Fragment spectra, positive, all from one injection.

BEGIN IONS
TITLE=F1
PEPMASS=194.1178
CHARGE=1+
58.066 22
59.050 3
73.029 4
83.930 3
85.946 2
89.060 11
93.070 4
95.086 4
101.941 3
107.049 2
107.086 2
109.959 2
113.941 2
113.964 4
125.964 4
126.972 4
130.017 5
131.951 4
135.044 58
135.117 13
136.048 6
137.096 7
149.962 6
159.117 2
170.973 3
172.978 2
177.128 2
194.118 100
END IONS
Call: Tentative composition C11H16NO2+. Confidence 0.66. RT = 3.6 min.
Peak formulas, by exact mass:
- 58.066: C3H8N+
- 59.050: C3H7O+
- 73.029: C3H5O2+
- 93.070: C7H9+
- 95.086: C7H11+ (C4H5NO2 lost)
- 135.044: C8H7O2+ (C3H9N lost)
- 135.117: C10H15+ (CHNO2 lost)
- 137.096: C9H13O+ (C2H3NO lost)
- 194.118: C11H16NO2+ (precursor)
Ranked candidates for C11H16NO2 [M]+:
- 0.36 (3-carboxyphenyl)methyl-trimethylazanium, C[N+](C)(C)Cc1cccc(C(=O)O)c1
- 0.05 (4-carboxyphenyl)methyl-trimethylazanium, C[N+](C)(C)Cc1ccc(C(=O)O)cc1
- 0.59 other

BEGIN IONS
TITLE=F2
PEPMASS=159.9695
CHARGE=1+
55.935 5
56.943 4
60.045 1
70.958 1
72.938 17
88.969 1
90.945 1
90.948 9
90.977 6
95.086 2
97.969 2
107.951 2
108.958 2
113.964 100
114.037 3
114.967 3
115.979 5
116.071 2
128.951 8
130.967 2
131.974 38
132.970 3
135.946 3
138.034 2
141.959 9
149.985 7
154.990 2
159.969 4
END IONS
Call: Likely inorganic or metal-containing ion. Confidence 0.80. RT = 3.6 min

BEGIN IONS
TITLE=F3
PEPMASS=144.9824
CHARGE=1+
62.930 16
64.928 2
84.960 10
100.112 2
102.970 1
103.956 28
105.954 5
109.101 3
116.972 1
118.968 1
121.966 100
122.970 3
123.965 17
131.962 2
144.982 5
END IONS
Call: Likely inorganic or metal-containing ion. Confidence 0.80. RT = 3.7 min

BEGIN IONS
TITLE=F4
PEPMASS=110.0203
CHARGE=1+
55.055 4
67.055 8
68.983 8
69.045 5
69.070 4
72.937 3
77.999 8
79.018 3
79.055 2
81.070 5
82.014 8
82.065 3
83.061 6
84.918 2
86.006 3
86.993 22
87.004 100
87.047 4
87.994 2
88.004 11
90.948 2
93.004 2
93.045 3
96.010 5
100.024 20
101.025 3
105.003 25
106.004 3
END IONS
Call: Likely magnesium adduct ion: MgC2H4N3O+. Confidence 0.65. RT = 3.4 min

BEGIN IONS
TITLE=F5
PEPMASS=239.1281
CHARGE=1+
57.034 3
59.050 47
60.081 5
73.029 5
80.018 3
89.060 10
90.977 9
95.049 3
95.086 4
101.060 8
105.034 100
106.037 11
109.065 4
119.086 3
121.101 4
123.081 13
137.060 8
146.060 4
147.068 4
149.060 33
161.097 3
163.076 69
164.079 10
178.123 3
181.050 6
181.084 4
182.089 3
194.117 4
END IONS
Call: Tentative composition C13H19O4+. Confidence 0.71. RT = 3.6 min.
Peak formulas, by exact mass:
- 59.050: C3H7O+
- 73.029: C3H5O2+
- 89.060: C4H9O2+
- 95.086: C7H11+
- 101.060: C5H9O2+
- 105.034: C7H5O+
- 109.065: C7H9O+
- 121.101: C9H13+
- 123.081: C8H11O+
- 137.060: C8H9O2+
- 149.060: C9H9O2+ (C4H10O2 lost)
- 163.076: C10H11O2+ (C3H8O2 lost)
- 181.050: C9H9O4+ (C4H10 lost)

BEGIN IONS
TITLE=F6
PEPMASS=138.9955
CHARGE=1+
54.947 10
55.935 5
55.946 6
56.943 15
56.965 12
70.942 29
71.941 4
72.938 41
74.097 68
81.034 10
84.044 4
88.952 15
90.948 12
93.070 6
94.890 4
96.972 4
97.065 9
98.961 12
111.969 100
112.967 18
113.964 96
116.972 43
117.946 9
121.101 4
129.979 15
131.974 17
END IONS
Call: Likely inorganic or metal-containing ion. Confidence 0.80. RT = 3.6 min

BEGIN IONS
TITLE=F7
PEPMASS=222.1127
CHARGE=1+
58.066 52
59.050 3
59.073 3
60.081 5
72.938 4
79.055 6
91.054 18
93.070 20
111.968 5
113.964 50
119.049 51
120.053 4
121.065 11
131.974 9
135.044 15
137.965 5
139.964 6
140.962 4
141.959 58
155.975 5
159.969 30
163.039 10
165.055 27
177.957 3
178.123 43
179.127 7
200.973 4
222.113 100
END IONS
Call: Tentative composition C12H16NO3+. Confidence 0.85. RT = 3.5 min.
Peak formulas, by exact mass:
- 58.066: C3H8N+
- 59.050: C3H7O+
- 60.081: C3H10N+
- 79.055: C6H7+
- 91.054: C7H7+
- 93.070: C7H9+
- 119.049: C8H7O+
- 121.065: C8H9O+
- 135.044: C8H7O2+ (C4H9NO lost)
- 163.039: C9H7O3+ (C3H9N lost)
- 165.055: C9H9O3+ (C3H7N lost)
- 178.123: C11H16NO+ (CO2 lost)
- 222.113: C12H16NO3+ (precursor)

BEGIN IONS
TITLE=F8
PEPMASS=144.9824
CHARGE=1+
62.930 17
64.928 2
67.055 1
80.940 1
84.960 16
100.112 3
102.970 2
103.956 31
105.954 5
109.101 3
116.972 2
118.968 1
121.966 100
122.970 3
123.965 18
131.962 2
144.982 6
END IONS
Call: Likely inorganic or metal-containing ion. Confidence 0.80. RT = 3.4 min

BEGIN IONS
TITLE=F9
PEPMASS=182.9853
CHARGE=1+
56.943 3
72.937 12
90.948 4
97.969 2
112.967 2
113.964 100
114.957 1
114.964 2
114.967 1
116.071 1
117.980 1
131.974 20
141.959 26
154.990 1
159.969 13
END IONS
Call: Likely inorganic or metal-containing ion. Confidence 0.80. RT = 3.7 min

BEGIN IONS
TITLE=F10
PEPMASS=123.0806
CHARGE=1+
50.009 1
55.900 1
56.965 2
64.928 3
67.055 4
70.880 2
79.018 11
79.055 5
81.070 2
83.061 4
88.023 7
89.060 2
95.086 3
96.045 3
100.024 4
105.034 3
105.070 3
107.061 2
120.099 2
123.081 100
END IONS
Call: Likely formula C8H10O ([M+H]+, ion C8H11O+). RT = 3.5 min

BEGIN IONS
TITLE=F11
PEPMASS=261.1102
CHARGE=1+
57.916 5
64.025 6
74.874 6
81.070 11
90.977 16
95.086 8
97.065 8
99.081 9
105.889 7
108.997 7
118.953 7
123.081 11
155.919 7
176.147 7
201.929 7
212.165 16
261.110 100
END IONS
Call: Tentative composition C13H18NaO4+. Another ion of the same compound would help confirm this. RT = 3.4 min

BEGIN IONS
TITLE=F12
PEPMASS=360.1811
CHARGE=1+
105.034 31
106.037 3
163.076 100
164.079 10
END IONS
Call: Tentatively Di(propylene glycol) dibenzoate, CC(COCC(C)OC(=O)c1ccccc1)OC(=O)c1ccccc1 (C20H22O5, [M+NH4]+). Confidence 0.63. RT = 3.7 min.
Peak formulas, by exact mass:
- 105.034: C7H5O+
- 163.076: C10H11O2+
Ranked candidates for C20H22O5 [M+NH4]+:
- 0.63 Di(propylene glycol) dibenzoate, CC(COCC(C)OC(=O)c1ccccc1)OC(=O)c1ccccc1
- 0.14 2-(2-benzoyloxypropoxy)propyl benzoate, CC(COC(=O)c1ccccc1)OCC(C)OC(=O)c1ccccc1
- 0.06 2-(1-benzoyloxypropan-2-yloxy)propyl benzoate, CC(COC(=O)c1ccccc1)OC(C)COC(=O)c1ccccc1
- 0.04 3-(3-benzoyloxypropoxy)propyl benzoate, O=C(OCCCOCCCOC(=O)c1ccccc1)c1ccccc1
- 0.13 other

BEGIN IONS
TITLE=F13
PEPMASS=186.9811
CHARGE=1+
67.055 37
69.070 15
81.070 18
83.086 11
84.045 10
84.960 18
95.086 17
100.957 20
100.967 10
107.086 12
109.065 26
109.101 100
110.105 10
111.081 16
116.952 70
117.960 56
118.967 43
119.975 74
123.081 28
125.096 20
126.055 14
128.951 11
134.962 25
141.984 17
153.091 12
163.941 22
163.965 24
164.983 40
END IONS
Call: Likely inorganic or metal-containing ion. This scan alone may not settle the call. Confidence 0.78. RT = 3.6 min

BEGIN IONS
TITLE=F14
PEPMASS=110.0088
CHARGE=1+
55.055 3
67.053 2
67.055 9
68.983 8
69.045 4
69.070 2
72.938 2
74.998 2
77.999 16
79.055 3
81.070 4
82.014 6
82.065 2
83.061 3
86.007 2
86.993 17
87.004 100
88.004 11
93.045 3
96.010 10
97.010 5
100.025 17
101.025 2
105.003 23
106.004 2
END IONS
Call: Likely magnesium adduct ion: MgC3H4NO2+. Confidence 0.94. RT = 3.6 min

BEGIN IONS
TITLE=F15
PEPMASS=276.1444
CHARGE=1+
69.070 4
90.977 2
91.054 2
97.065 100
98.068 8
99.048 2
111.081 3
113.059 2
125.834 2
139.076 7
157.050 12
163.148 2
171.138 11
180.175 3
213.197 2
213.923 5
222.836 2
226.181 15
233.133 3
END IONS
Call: Likely formula C12H18O6 ([M+NH4]+, ion C12H22NO6+). Confidence 0.86. RT = 3.7 min.
Peak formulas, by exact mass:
- 97.065: C6H9O+
- 139.076: C8H11O2+
- 157.050: C7H9O4+
- 171.138: C10H19O2+

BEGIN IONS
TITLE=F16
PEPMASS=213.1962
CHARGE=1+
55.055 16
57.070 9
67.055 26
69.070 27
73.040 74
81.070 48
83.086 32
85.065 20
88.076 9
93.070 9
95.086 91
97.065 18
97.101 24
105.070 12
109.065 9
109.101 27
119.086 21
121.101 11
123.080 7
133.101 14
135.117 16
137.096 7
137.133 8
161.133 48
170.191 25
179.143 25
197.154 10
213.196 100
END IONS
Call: Likely formula C12H24N2O ([M+H]+, ion C12H25N2O+). Confidence 0.78. RT = 3.7 min.
Peak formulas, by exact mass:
- 55.055: C4H7+
- 57.070: C4H9+
- 67.055: C5H7+
- 69.070: C5H9+
- 73.040: C2H5N2O+
- 81.070: C6H9+
- 83.086: C6H11+
- 85.065: C5H9O+
- 88.076: C4H10NO+
- 93.070: C7H9+
- 95.086: C7H11+
- 97.065: C6H9O+
- 97.101: C7H13+
- 105.070: C8H9+
- 109.065: C7H9O+
- 109.101: C8H13+
- 121.101: C9H13+ (C3H12N2O lost)
- 135.117: C10H15+ (C2H10N2O lost)
- 137.133: C10H17+ (C2H8N2O lost)
- 170.191: C11H24N+ (HNCO lost)
- 213.196: C12H25N2O+ (precursor)
Ranked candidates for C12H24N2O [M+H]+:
- 0.20 C=CCCCCCCCCCNC(N)=O (in silico)
- 0.80 other

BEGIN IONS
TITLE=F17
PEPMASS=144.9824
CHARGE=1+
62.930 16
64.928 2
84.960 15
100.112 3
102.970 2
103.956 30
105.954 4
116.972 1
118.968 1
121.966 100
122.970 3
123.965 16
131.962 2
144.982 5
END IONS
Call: Likely inorganic or metal-containing ion. Confidence 0.80. RT = 3.6 min

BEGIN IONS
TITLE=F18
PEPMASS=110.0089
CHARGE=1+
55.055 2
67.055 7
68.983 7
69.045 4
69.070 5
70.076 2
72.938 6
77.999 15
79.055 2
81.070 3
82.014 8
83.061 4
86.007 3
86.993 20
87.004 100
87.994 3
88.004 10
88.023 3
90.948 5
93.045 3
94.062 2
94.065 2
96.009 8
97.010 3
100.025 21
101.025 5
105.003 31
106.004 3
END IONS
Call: Likely magnesium adduct ion: MgC3H4NO2+. Confidence 0.94. RT = 3.4 min

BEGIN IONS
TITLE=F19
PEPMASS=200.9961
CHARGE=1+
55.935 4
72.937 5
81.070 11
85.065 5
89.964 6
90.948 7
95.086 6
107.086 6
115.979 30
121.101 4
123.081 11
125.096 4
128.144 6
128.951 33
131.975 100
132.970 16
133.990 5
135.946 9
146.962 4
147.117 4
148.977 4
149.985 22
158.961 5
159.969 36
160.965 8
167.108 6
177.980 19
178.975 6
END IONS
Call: Likely inorganic or metal-containing ion. Confidence 0.80. RT = 3.4 min

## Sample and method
Acquired on: Q Exactive
Run type: blank
Method: C18 positive mode DDA Q Exactive
Data set: Maternal Infant Mouse Antibiotics
